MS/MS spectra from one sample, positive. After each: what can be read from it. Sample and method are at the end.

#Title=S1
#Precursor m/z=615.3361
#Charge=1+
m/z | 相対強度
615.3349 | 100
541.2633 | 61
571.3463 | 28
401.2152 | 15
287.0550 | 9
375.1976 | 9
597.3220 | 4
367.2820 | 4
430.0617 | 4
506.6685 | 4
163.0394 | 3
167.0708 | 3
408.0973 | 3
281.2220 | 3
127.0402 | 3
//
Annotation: Likely formula C29H52O12 ([M+Na]+, ion C29H52NaO12+). A better scan would help confirm this. Estimated probability 0.81. It comes off at 6.2 min.
Peaks: m/z 615.3349 C29H52NaO12+ precursor; m/z 571.3463 C28H52NaO10+ (CO2 lost); m/z 541.2633 C25H42NaO11+ (C4H10O lost); m/z 401.2152 C18H34NaO8+; m/z 367.2820 C20H40NaO4+; m/z 287.0550 C15H11O6+; m/z 167.0708 C9H11O3+; m/z 163.0394 C9H7O3+; m/z 127.0402 C6H7O3+

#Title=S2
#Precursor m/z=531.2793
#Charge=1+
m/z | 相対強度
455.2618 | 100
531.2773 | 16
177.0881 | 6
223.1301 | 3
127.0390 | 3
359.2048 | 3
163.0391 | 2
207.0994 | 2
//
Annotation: Likely formula C24H44O11 ([M+Na]+, ion C24H44NaO11+). A better scan would help confirm this. Estimated probability 0.72. It comes off at 6.2 min.
Peaks: m/z 531.2773 C24H44NaO11+ precursor; m/z 455.2618 C22H40NaO8+ (C2H4O3 lost)

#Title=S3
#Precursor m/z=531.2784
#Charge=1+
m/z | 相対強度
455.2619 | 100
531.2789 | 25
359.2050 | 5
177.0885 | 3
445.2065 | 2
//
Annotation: Likely formula C24H44O11 ([M+Na]+, ion C24H44NaO11+). A better scan would help confirm this. Estimated probability 0.78. It comes off at 6.2 min.
Peaks: m/z 531.2789 C24H44NaO11+ precursor; m/z 455.2619 C22H40NaO8+ (C2H4O3 lost); m/z 359.2050 C16H32NaO7+

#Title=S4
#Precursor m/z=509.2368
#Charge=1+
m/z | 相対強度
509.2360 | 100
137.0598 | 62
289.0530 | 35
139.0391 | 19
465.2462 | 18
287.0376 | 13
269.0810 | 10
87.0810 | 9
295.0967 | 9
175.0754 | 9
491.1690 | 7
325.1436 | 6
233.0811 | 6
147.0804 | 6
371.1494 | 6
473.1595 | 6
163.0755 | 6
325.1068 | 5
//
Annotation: Likely formula C24H38O10 ([M+Na]+, ion C24H38NaO10+). A better scan would help confirm this. Estimated probability 0.92. It comes off at 6.2 min.
Peaks: m/z 509.2360 C24H38NaO10+ precursor; m/z 465.2462 C23H38NaO8+ (CO2 lost); m/z 371.1494 C21H23O6+; m/z 289.0530 C9H14NaO9+; m/z 287.0376 C9H12NaO9+; m/z 269.0810 C16H13O4+; m/z 233.0811 C13H13O4+; m/z 175.0754 C11H11O2+; m/z 163.0755 C10H11O2+; m/z 147.0804 C10H11O+; m/z 139.0391 C7H7O3+; m/z 137.0598 C8H9O2+; m/z 87.0810 C5H11O+

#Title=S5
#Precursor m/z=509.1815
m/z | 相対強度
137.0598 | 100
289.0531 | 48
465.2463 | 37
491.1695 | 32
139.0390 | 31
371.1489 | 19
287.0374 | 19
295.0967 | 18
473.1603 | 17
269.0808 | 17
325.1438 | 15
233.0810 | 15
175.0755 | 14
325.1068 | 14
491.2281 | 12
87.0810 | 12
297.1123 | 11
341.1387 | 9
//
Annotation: Neutral losses: 2 H2O to 473.1603. Small ions: 139.0390 C7H7O3+, 87.0810 C5H11O+. It comes off at 6.2 min.

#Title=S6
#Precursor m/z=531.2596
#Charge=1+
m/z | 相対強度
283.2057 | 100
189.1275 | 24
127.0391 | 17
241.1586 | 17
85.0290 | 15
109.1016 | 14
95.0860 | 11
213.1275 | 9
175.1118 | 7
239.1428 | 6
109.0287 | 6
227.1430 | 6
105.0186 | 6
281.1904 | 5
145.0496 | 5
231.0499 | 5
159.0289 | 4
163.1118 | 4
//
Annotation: Ion formula probably C29H39O9+. A better scan would help confirm this. Estimated probability 0.83. It comes off at 6.3 min.
Peaks: m/z 283.2057 C20H27O+; m/z 281.1904 C20H25O+; m/z 241.1586 C17H21O+; m/z 239.1428 C17H19O+; m/z 231.0499 C9H11O7+; m/z 227.1430 C16H19O+; m/z 213.1275 C15H17O+; m/z 189.1275 C13H17O+; m/z 175.1118 C12H15O+; m/z 145.0496 C6H9O4+; m/z 127.0391 C6H7O3+; m/z 109.1016 C8H13+; m/z 109.0287 C6H5O2+; m/z 105.0186 C3H5O4+; m/z 95.0860 C7H11+; m/z 85.0290 C4H5O2+

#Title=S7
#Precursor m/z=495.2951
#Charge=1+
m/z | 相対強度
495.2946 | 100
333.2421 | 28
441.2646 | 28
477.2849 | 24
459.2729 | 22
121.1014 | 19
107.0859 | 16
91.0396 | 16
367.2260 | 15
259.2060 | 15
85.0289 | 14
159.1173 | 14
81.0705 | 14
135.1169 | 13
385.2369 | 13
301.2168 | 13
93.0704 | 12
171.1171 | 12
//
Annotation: Ion formula probably C27H43O8+. Estimated probability 0.81. It comes off at 6.3 min.
Peaks: m/z 495.2946 C27H43O8+ precursor; m/z 477.2849 C27H41O7+ (H2O lost); m/z 441.2646 C27H37O5+ (3 H2O lost); m/z 301.2168 C20H29O2+; m/z 259.2060 C18H27O+; m/z 171.1171 C13H15+; m/z 159.1173 C12H15+; m/z 135.1169 C10H15+; m/z 121.1014 C9H13+; m/z 107.0859 C8H11+; m/z 93.0704 C7H9+; m/z 91.0396 C3H7O3+; m/z 85.0289 C4H5O2+; m/z 81.0705 C6H9+

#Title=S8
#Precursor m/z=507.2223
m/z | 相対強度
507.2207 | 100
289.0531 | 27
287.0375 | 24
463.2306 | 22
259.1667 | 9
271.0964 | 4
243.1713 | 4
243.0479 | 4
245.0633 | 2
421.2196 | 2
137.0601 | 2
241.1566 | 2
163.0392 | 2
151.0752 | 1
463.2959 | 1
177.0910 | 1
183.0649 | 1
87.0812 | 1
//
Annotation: Likely formula C24H36O10 ([M+Na]+, ion C24H36NaO10+). Estimated probability 0.83. It comes off at 6.3 min.
Peaks: m/z 507.2207 C24H36NaO10+ precursor; m/z 463.2306 C23H36NaO8+ (CO2 lost); m/z 421.2196 C21H34NaO7+ (C3H2O3 lost); m/z 289.0531 C9H14NaO9+; m/z 287.0375 C9H12NaO9+; m/z 271.0964 C16H15O4+; m/z 259.1667 C15H24NaO2+; m/z 245.0633 C8H14NaO7+; m/z 243.0479 C8H12NaO7+; m/z 241.1566 C15H22NaO+; m/z 177.0910 C11H13O2+; m/z 163.0392 C9H7O3+; m/z 151.0752 C9H11O2+; m/z 137.0601 C8H9O2+

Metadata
Species: Forsythia
MS platform: Orbitrap Fusion
Material: leaf
Setting: botanical garden, adult live plants
Project: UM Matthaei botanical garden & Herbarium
